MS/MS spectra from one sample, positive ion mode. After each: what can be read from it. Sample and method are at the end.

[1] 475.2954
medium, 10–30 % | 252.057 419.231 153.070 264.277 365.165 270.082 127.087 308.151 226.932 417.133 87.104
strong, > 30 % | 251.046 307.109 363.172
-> Likely formula C28H43O4P ([M+H]+, ion C28H44O4P+). A better scan would help confirm this. Observed at 8.2 min.
Ranked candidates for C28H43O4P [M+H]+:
  CC(C)(C)CC(C)(C)c1ccc(OP(=O)(O)Oc2ccc(C(C)(C)CC(C)(C)C)cc2)cc1 15%
  bis(4-tert-butylphenyl) 2-ethylhexyl phosphate, CCCCC(CC)COP(=O)(Oc1ccc(C(C)(C)C)cc1)Oc1ccc(C(C)(C)C)cc1 5%
  bis(2,4-ditert-butylphenyl) hydrogen phosphate, CC(C)(C)c1ccc(OP(=O)(O)Oc2ccc(C(C)(C)C)cc2C(C)(C)C)c(C(C)(C)C)c1 4%
  bis(4-octylphenyl) hydrogen phosphate, CCCCCCCCc1ccc(OP(=O)(O)Oc2ccc(CCCCCCCC)cc2)cc1 3%
  none of these 73%
Annotated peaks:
  153.070 C12H9+
  251.046 C12H12O4P+
  307.109 C16H20O4P+ (loss of C12H24)
  363.172 C20H28O4P+ (loss of C8H16)

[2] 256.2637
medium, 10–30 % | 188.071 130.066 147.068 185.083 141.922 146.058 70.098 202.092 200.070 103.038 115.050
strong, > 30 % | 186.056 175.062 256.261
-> Tentative composition C16H34NO+. Some main peaks are unassigned, so the spectrum may be mixed. Observed at 8.3 min.

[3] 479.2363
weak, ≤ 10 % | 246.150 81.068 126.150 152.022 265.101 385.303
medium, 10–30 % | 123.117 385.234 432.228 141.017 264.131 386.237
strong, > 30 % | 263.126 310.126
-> Likely formula C22H36N2O8 ([M+Na]+, ion C22H36N2NaO8+). Observed at 7.7 min.
Annotated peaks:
  123.117 C9H15+
  141.017 C4H6NaO4+
  246.150 C15H20NO2+

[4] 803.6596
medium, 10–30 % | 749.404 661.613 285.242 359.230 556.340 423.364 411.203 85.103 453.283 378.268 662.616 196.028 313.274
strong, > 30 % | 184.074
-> Ion formula C45H92N2O7P+; adduct and structure open. A better scan would help confirm this. Observed at 8.1 min.
Annotated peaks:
  184.074 C5H15NO4P+
  285.242 C17H33O3+
  313.274 C19H37O3+
  359.230 C14H36N2O6P+
  423.364 C30H47O+
  662.616 C39H85NO4P+ (loss of C6H7NO3)

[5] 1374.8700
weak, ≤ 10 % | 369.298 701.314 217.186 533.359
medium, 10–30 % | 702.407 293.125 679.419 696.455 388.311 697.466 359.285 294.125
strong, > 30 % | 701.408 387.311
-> Ion formula C68H128NO26+; adduct and structure open. This ion alone may not settle the call. Some main peaks are unassigned, so the spectrum may be mixed. Observed at 7.6 min.

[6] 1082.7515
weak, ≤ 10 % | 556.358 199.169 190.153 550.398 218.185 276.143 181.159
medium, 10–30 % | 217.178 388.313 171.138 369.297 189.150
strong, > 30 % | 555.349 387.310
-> Ion formula C56H108NO18+; adduct and structure open. This ion alone may not settle the call. Some main peaks are unassigned, so the spectrum may be mixed. Observed at 8.2 min.

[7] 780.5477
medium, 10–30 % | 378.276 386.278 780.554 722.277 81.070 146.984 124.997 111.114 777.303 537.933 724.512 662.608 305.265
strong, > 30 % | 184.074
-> Tentative composition C44H79NO8P+. A better scan would help confirm this. Observed at 8.1 min.

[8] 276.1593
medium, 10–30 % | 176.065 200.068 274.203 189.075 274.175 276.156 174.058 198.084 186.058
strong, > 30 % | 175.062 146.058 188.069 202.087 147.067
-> Likely formula C16H21NO3 ([M+H]+, ion C16H22NO3+). Some main peaks are unassigned, so the spectrum may be mixed. Observed at 7.8 min.

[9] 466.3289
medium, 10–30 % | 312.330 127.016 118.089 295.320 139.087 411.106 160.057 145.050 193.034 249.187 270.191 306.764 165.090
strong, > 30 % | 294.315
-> Tentative composition C23H49NO6P+. Class: Glycerophospholipids. Observed at 7.6 min.
Annotated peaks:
  127.016 C2H8O4P+
  165.090 C10H13O2+
  294.315 C20H40N+ (loss of C3H9O6P)

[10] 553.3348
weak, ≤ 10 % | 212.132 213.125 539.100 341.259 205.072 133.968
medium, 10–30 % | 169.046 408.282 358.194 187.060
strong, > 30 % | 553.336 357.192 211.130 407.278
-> Likely formula C28H50O9 ([M+Na]+, ion C28H50NaO9+). A better scan would help confirm this. Observed at 7.8 min.
Ranked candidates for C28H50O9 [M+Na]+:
  CCCCCCC=CCC(CC(=O)OC(CCCCCCC)CC(=O)O)OC1OC(C)C(O)C(O)C1O 11%
  CCCCCCCC=CC(CC(=O)O)OC(=O)CC(CCCCCCC)OC1OC(C)C(O)C(O)C1O (in silico) 10%
  none of these 79%
Annotated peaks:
  169.046 C6H10NaO4+
  187.060 C8H11O5+
  205.072 C8H13O6+
  211.130 C10H20NaO3+
  213.125 C13H18NaO+
  357.192 C18H29O7+ (loss of C10H21NaO2)
  407.278 C22H40NaO5+ (loss of C6H10O4)
  553.336 C28H50NaO9+ precursor

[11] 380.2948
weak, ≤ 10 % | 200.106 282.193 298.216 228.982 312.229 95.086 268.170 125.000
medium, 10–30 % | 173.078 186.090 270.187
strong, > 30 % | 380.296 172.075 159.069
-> Tentative composition C26H38NO+. Observed at 8.2 min.

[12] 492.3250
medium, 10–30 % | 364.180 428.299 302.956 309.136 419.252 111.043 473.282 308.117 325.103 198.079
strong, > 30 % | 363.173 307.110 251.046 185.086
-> Tentative composition C30H42N3O3+. A better scan would help confirm this. Observed at 8.3 min.
Annotated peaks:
  111.043 C6H7O2+
  307.110 C18H15N2O3+ (loss of C12H27N)
  363.173 C22H23N2O3+ (loss of C8H19N)

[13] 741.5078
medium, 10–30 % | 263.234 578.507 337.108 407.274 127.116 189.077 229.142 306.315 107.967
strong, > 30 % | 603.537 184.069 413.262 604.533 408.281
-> Tentative composition C43H74KO7+. This ion alone may not settle the call. Observed at 8.3 min.

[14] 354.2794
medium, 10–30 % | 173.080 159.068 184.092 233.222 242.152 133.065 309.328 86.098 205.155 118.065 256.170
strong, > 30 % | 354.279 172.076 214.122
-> Likely formula C24H35NO ([M+H]+, ion C24H36NO+). Observed at 8.3 min.

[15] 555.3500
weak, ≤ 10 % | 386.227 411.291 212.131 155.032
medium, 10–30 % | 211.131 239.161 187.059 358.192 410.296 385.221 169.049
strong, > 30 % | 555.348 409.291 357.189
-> Tentatively CCCCCCCCCC(CC(=O)O)OC(=O)CC(CCCCCCC)OC1OC(C)C(O)C(O)C1O or a related isomer (C28H52O9, [M+Na]+). Class: Fatty Acyls. Observed at 8.1 min.
Ranked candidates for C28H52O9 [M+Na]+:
  CCCCCCCCCC(CC(=O)O)OC(=O)CC(CCCCCCC)OC1OC(C)C(O)C(O)C1O 40%
  CCCCCCCCCC(CC(=O)OC(CCCCCCC)CC(=O)O)OC1OC(C)C(O)C(O)C1O 15%
  none of these 45%
Annotated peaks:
  155.032 C5H8NaO4+
  169.049 C8H9O4+
  239.161 C12H24NaO3+
  409.291 C22H42NaO5+ (loss of C6H10O4)
  411.291 C27H39O3+ (loss of CH13NaO6)
  555.348 C28H52NaO9+ precursor

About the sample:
Study organism: Homo sapiens
Instrument: maXis
Preparation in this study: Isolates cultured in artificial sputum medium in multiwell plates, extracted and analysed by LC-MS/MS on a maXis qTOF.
Medium: artificial sputum medium
Material: culture
Study: CF Strains ASM Media
Tags: Cystic Fibrosis, isolates, pathogen
Accession: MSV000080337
